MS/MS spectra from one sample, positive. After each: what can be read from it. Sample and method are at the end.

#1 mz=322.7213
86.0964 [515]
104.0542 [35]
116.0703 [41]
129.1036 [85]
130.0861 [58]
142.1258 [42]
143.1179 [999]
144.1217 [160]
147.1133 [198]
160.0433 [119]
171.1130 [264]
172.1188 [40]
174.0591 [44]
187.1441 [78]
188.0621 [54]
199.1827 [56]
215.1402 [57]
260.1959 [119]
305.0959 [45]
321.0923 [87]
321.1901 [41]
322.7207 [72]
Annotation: Small ions: 86.0964 C5H12N+. No formula scored well. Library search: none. Observed at 3.2 min.

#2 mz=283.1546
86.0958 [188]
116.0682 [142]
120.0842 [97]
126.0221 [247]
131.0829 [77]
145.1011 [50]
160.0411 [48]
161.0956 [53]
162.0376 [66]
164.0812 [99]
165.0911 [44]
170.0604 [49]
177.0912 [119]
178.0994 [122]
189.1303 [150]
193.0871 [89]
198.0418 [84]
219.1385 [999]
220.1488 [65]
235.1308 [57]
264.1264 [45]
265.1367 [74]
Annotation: Precursor loses CH2O2 + H2O to 219.1385. Small ions: 86.0958 C5H12N+. No formula scored well. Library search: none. Observed at 3.2 min.

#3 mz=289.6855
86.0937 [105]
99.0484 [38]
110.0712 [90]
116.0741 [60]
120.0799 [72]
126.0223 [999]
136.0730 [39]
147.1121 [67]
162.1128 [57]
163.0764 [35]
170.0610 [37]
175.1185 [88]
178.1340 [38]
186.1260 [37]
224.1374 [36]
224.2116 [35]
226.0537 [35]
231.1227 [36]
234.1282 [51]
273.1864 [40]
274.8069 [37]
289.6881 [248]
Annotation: No formula scored well. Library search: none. Observed at 3.2 min.

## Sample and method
Organism: Mus musculus
Acquired on: maXis
Study design: Mouse liver samples from models of steatohepatitis progressing to hepatocellular carcinoma (MUP-uPA diet model and STAM model) with different immune-deficient genotypes. Metabolomics compares genotypes against wild type.
Preparation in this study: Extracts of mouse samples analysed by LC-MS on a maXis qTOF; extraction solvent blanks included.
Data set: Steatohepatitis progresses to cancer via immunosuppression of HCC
